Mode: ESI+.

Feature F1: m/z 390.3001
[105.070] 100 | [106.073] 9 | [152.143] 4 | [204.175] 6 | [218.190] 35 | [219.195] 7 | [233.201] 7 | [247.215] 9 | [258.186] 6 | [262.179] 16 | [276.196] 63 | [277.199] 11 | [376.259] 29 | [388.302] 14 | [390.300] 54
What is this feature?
C24H40NO3+; most likely C24H39NO3 as [M+H]+. No structure assigned. tR 10.3 min.
Peak assignments: 105.070 = C8H9+ | 152.143 = C10H18N+ | 204.175 = C14H22N+ | 218.190 = C15H24N+ | 258.186 = C17H24NO+ | 262.179 = C16H24NO2+ | 276.196 = C17H26NO2+ | 390.300 = C24H40NO3+ (precursor)

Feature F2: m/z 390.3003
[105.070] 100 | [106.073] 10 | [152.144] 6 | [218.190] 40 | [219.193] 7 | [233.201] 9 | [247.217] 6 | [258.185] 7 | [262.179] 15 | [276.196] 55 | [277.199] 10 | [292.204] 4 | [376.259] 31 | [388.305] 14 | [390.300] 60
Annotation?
C24H40NO3+; most likely C24H39NO3 as [M+H]+. No structure assigned. tR 10.3 min.
Peak assignments: 105.070 = C8H9+ | 152.144 = C10H18N+ | 218.190 = C15H24N+ | 258.185 = C17H24NO+ | 262.179 = C16H24NO2+ | 276.196 = C17H26NO2+ | 390.300 = C24H40NO3+ (precursor)

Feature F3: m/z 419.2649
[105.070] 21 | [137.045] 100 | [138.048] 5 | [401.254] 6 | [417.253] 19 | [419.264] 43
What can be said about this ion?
By mass alone: 105.070 C8H9+. Candidate ion formulas, none certain: C22H35N4O4+, score 0.46. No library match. tR 10.3 min.

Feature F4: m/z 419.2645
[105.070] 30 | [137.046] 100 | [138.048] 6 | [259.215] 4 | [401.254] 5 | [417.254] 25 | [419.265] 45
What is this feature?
By mass alone: 105.070 C8H9+. Candidate ion formulas, none certain: C22H35N4O4+, score 0.39. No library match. tR 10.3 min.

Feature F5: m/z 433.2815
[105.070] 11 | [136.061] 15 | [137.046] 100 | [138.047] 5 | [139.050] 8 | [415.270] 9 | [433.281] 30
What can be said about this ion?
Ion formula probably C23H37N4O4+. tR 10.4 min.
Peak assignments: 105.070 = C8H9+ | 136.061 = C4H10NO4+ | 137.046 = C5H5N4O+ | 415.270 = C23H35N4O3+ loss of H2O | 433.281 = C23H37N4O4+ (precursor)

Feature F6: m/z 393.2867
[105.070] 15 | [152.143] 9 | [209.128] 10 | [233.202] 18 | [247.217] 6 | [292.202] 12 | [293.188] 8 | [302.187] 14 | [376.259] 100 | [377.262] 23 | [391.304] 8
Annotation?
[M+NH4]+ of C21H33N3O3; best candidate, uncertain: CC(C)(C)C(=O)Nc1cc(NC(=O)C(C)(C)C)cc(NC(=O)C(C)(C)C)c1. Likely class: Benzene and substituted derivatives. tR 10.4 min.
Peak assignments: 105.070 = C8H9+ | 152.143 = C10H18N+ | 209.128 = C11H17N2O2+ | 233.202 = C15H25N2+ | 247.217 = C16H27N2+ | 292.202 = C16H26N3O2+ | 302.187 = C19H26O3+• | 376.259 = C21H34N3O3+ loss of NH3
Candidates for C21H33N3O3 [M+NH4]+, with the chance of each: CC(C)(C)C(=O)Nc1cc(NC(=O)C(C)(C)C)cc(NC(=O)C(C)(C)C)c1, p=0.64 | N-[3,5-bis(2-methylbutanoylamino)phenyl]-2-methylbutanamide, CCC(C)C(=O)Nc1cc(NC(=O)C(C)CC)cc(NC(=O)C(C)CC)c1, p=0.05 | something else, p=0.31

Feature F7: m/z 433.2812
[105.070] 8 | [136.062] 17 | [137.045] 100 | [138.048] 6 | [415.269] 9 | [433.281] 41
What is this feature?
Ion formula probably C23H37N4O4+. tR 10.4 min.
Peak assignments: 105.070 = C8H9+ | 137.045 = C5H5N4O+ | 415.269 = C23H35N4O3+ loss of H2O | 433.281 = C23H37N4O4+ (precursor)

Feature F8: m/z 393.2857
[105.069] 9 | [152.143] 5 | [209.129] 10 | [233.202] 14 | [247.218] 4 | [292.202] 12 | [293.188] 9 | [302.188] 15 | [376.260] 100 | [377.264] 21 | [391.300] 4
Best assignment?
[M+NH4]+ of C21H33N3O3; best candidate, uncertain: CC(C)(C)C(=O)Nc1cc(NC(=O)C(C)(C)C)cc(NC(=O)C(C)(C)C)c1. Likely class: Benzene and substituted derivatives. tR 10.4 min.
Peak assignments: 105.069 = C8H9+ | 152.143 = C10H18N+ | 209.129 = C11H17N2O2+ | 233.202 = C15H25N2+ | 247.218 = C16H27N2+ | 292.202 = C16H26N3O2+ | 302.188 = C19H26O3+• | 376.260 = C21H34N3O3+ loss of NH3
Candidates for C21H33N3O3 [M+NH4]+, with the chance of each: CC(C)(C)C(=O)Nc1cc(NC(=O)C(C)(C)C)cc(NC(=O)C(C)(C)C)c1, p=0.65 | N-[3,5-bis(2-methylbutanoylamino)phenyl]-2-methylbutanamide, CCC(C)C(=O)Nc1cc(NC(=O)C(C)CC)cc(NC(=O)C(C)CC)c1, p=0.05 | something else, p=0.30

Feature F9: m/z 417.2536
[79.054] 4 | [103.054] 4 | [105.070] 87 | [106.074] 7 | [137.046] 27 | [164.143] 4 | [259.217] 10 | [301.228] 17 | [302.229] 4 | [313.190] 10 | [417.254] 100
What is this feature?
By mass alone: 105.070 C8H9+, 103.054 C8H7+, 79.054 C6H7+. Formula: undetermined. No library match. tR 10.4 min.

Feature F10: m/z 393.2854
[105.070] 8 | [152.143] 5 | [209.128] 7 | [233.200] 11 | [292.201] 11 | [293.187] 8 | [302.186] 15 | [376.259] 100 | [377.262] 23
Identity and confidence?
[M+NH4]+ of C21H33N3O3; best candidate, uncertain: CC(C)(C)C(=O)Nc1cc(NC(=O)C(C)(C)C)cc(NC(=O)C(C)(C)C)c1. Likely class: Benzene and substituted derivatives. tR 10.4 min.
Peak assignments: 105.070 = C8H9+ | 152.143 = C10H18N+ | 209.128 = C11H17N2O2+ | 233.200 = C15H25N2+ | 292.201 = C16H26N3O2+ | 293.187 = C16H25N2O3+ | 302.186 = C19H26O3+• | 376.259 = C21H34N3O3+ loss of NH3
Candidates for C21H33N3O3 [M+NH4]+, with the chance of each: CC(C)(C)C(=O)Nc1cc(NC(=O)C(C)(C)C)cc(NC(=O)C(C)(C)C)c1, p=0.66 | N-[3,5-bis(2-methylbutanoylamino)phenyl]-2-methylbutanamide, CCC(C)C(=O)Nc1cc(NC(=O)C(C)CC)cc(NC(=O)C(C)CC)c1, p=0.05 | something else, p=0.29

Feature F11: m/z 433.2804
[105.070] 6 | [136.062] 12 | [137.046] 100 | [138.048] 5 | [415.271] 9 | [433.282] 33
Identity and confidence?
Ion formula probably C23H37N4O4+. tR 10.4 min.
Peak assignments: 105.070 = C8H9+ | 137.046 = C5H5N4O+ | 415.271 = C23H35N4O3+ loss of H2O | 433.282 = C23H37N4O4+ (precursor)

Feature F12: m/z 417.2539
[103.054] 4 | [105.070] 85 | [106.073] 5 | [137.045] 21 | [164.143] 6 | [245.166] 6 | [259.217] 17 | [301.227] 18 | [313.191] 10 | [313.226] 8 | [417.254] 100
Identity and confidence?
By mass alone: 164.143 C11H18N+, 105.070 C8H9+. Formula: undetermined. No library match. tR 10.4 min.

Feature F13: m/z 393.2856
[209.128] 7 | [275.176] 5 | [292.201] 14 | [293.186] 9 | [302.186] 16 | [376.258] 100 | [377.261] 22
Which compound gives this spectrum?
[M+NH4]+ of C21H33N3O3; best candidate, uncertain: CC(C)(C)C(=O)Nc1cc(NC(=O)C(C)(C)C)cc(NC(=O)C(C)(C)C)c1. Likely class: Benzene and substituted derivatives. tR 10.5 min.
Peak assignments: 209.128 = C11H17N2O2+ | 275.176 = C16H23N2O2+ | 292.201 = C16H26N3O2+ | 293.186 = C16H25N2O3+ | 302.186 = C19H26O3+• | 376.258 = C21H34N3O3+ loss of NH3
Candidates for C21H33N3O3 [M+NH4]+, with the chance of each: CC(C)(C)C(=O)Nc1cc(NC(=O)C(C)(C)C)cc(NC(=O)C(C)(C)C)c1, p=0.67 | N-[3,5-bis(2-methylbutanoylamino)phenyl]-2-methylbutanamide, CCC(C)C(=O)Nc1cc(NC(=O)C(C)CC)cc(NC(=O)C(C)CC)c1, p=0.05 | something else, p=0.28

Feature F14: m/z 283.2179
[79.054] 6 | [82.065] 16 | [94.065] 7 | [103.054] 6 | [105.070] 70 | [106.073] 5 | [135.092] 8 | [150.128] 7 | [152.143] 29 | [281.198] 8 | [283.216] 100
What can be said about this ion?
Candidate ion formulas, none certain: C19H27N2+, score 0.53. The first would be C19H26N2 as [M+H]+. Assuming C19H27N2+: peaks explained: 152.143 C10H18N+, 150.128 C10H16N+, 135.092 C8H11N2+, 105.070 C8H9+, 103.054 C8H7+, 94.065 C6H8N+, 82.065 C5H8N+, 79.054 C6H7+. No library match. tR 10.5 min.

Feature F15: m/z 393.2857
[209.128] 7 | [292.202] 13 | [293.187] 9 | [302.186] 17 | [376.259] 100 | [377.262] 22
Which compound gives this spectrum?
[M+NH4]+ of C21H33N3O3; best candidate, uncertain: CC(C)(C)C(=O)Nc1cc(NC(=O)C(C)(C)C)cc(NC(=O)C(C)(C)C)c1. Likely class: Benzene and substituted derivatives. tR 10.5 min.
Peak assignments: 209.128 = C11H17N2O2+ | 292.202 = C16H26N3O2+ | 293.187 = C16H25N2O3+ | 302.186 = C19H26O3+• | 376.259 = C21H34N3O3+ loss of NH3
Candidates for C21H33N3O3 [M+NH4]+, with the chance of each: CC(C)(C)C(=O)Nc1cc(NC(=O)C(C)(C)C)cc(NC(=O)C(C)(C)C)c1, p=0.67 | N-[3,5-bis(2-methylbutanoylamino)phenyl]-2-methylbutanamide, CCC(C)C(=O)Nc1cc(NC(=O)C(C)CC)cc(NC(=O)C(C)CC)c1, p=0.05 | something else, p=0.28

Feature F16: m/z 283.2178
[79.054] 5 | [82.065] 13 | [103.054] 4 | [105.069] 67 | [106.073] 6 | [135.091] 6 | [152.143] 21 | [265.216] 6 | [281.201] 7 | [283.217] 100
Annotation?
Candidate ion formulas, none certain: C19H27N2+, score 0.59. The first would be C19H26N2 as [M+H]+. Assuming C19H27N2+: fragment formulas: 152.143 C10H18N+, 135.091 C8H11N2+, 105.069 C8H9+, 103.054 C8H7+, 82.065 C5H8N+, 79.054 C6H7+. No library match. tR 10.5 min.

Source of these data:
Sample origin: Pseudoalteromonas
Acquired on: impact II
Preparation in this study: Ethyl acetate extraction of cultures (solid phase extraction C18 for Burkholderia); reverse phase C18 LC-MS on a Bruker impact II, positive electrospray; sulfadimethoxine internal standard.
Sample metadata: material: bacterial culture from coral isolate; extract: dried (lyophilized) material
Accession: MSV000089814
